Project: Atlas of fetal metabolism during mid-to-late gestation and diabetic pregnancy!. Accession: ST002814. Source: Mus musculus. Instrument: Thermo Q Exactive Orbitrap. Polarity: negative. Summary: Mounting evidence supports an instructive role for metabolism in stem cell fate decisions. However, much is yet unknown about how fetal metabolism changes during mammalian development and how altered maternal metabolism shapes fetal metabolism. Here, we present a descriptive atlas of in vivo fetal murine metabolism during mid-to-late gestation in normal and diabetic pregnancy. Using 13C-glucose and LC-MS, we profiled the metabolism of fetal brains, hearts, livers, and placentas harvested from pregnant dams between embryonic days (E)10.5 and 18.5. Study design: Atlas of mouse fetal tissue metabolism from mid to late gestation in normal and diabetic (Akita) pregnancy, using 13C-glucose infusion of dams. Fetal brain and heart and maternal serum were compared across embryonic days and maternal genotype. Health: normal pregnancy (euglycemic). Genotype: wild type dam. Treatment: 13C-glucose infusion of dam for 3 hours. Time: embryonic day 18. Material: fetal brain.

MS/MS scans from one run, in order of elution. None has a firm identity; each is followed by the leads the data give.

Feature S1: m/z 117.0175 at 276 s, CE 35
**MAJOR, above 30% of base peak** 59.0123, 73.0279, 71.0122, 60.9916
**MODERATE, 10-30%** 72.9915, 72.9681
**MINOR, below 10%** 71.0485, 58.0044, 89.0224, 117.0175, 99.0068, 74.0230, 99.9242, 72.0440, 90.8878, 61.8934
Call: Mass differences fit CO2 to 73.0279, CH2O2 to 71.0122.

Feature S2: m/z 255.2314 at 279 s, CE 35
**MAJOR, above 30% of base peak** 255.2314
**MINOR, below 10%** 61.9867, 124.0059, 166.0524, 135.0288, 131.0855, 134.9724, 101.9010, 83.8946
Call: Tentative composition C16H31O2-.

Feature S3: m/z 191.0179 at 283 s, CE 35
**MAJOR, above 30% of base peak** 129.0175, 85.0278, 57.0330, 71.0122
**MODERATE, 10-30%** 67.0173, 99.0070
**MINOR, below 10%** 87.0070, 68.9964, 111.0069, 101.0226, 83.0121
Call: The ion is C6H7O7-. Some main peaks are unassigned, so the spectrum may be mixed.

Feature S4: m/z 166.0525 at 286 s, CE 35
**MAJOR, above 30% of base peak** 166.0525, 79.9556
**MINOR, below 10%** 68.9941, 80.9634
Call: Likely inorganic or metal-containing ion. This scan alone may not settle the call. (p = 0.78)

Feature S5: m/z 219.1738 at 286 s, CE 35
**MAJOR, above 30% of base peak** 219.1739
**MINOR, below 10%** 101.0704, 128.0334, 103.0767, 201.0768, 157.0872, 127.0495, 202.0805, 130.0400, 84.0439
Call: Tentative composition C15H23O-. This scan alone may not settle the call.

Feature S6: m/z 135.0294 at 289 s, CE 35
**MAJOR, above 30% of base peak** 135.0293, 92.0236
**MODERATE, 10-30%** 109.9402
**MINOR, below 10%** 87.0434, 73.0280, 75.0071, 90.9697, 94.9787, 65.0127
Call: Tentative composition C4H7O5-. Another ion of the same compound would help confirm this.

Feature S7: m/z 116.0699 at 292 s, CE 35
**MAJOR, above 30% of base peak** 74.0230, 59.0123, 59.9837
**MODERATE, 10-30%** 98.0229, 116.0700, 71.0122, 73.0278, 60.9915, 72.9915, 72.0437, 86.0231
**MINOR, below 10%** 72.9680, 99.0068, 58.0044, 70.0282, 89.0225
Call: Mass differences fit C3H6 to 74.0230, C2H7N to 71.0122.

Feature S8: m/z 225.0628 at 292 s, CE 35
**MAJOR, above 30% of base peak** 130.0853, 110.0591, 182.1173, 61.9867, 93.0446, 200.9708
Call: The ion is C11H10N2NaO2-. Another ion of the same compound would help confirm this. Some main peaks are unassigned, so the spectrum may be mixed.

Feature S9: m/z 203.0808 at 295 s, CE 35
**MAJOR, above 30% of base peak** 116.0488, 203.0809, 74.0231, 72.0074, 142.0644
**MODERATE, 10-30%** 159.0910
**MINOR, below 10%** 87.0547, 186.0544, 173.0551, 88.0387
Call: Tentative composition C11H11N2O2-. The call may need more than this one scan. Some main peaks are unassigned, so the spectrum may be mixed.

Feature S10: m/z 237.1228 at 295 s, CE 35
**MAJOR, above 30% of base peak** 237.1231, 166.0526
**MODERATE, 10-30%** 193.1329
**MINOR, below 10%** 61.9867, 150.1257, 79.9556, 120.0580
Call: Tentative composition C12H17N2O3-.

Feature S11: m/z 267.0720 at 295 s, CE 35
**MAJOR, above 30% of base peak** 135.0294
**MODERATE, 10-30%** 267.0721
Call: Ion C10H11N4O5-, likely [M-H]- of C10H12N4O5; structure open. This scan alone may not settle the call. (p = 0.74).
Annotated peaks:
  135.0294: C4H7O5-
  267.0721: C10H11N4O5- (precursor)
Ranked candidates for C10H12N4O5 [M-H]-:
  Inosine, O=c1nc[nH]c2c1ncn2C1OC(CO)C(O)C1O, p=29%
  Allopurinol riboside, OCC1OC(n2ncc3c(O)ncnc32)C(O)C1O, p=11%
  none of these, p=60%

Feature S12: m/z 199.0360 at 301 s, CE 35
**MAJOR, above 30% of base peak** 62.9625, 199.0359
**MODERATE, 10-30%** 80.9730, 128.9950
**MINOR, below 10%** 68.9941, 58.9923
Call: Tentative composition C5H12O6P-. Some main peaks are unassigned, so the spectrum may be mixed.

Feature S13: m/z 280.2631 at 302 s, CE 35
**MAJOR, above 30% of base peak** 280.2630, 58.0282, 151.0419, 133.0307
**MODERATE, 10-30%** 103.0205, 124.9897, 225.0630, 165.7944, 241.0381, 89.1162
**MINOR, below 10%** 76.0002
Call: Tentative composition C18H34NO-. This scan alone may not settle the call. Some main peaks are unassigned, so the spectrum may be mixed.

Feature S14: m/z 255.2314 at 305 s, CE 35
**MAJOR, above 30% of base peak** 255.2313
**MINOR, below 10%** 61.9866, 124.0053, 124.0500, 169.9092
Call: Tentative composition C16H31O2-.

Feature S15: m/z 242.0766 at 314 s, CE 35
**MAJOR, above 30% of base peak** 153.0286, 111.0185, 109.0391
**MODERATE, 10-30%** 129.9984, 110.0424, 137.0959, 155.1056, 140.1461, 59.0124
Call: Ion C9H12N3O5-, likely [M-H]- of C9H13N3O5; structure open. Some main peaks are unassigned, so the spectrum may be mixed.

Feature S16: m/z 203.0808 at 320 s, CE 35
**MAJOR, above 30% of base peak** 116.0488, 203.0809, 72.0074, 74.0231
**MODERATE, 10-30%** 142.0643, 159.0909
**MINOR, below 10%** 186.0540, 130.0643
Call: Tentative composition C11H11N2O2-. The call may need more than this one scan. Some main peaks are unassigned, so the spectrum may be mixed.

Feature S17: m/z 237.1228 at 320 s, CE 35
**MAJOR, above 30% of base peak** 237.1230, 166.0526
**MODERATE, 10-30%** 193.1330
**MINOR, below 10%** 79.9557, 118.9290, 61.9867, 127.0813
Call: Tentative composition C12H17N2O3-. This scan alone may not settle the call.

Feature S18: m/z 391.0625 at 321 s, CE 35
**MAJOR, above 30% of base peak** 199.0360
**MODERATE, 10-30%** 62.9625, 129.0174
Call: Ranked ion formulas (unconfirmed): C12H16N4O9P- 0.09.

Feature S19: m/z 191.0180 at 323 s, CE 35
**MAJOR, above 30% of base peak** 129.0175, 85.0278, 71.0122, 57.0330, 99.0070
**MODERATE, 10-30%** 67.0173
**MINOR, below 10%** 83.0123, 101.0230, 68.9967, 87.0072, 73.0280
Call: The ion is C6H7O7-. Some main peaks are unassigned, so the spectrum may be mixed.

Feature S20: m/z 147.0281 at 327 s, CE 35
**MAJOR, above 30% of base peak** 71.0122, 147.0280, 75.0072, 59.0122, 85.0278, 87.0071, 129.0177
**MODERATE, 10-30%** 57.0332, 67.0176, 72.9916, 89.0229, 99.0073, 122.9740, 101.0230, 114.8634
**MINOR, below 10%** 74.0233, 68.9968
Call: Mass differences fit H2O to 129.0177, CH2O2 to 101.0230, C2H4O2 to 87.0071.

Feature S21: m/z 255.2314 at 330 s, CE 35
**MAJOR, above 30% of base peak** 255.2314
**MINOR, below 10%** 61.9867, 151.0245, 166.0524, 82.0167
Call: Tentative composition C16H31O2-.

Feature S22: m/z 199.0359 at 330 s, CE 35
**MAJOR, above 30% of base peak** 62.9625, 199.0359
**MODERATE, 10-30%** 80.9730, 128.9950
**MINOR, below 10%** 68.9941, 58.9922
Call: Tentative composition C5H12O6P-. Some main peaks are unassigned, so the spectrum may be mixed.

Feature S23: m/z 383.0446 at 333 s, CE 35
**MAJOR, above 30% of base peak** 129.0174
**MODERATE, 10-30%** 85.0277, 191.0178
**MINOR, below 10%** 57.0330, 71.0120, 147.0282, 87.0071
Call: The ion is C12H15O14-. Another ion of the same compound would help confirm this. Some main peaks are unassigned, so the spectrum may be mixed.

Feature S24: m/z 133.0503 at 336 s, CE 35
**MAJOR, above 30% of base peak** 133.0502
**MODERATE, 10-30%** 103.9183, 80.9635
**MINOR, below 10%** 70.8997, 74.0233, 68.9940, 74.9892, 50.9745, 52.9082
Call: Tentative composition C5H9O4-.

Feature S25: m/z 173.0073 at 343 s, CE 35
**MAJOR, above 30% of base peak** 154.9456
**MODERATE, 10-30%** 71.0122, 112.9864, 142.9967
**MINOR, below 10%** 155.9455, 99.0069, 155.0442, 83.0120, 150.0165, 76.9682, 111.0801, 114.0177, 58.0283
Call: The ion is C6H5O6-. This scan alone may not settle the call. Some main peaks are unassigned, so the spectrum may be mixed. The spectrum may be mixed.
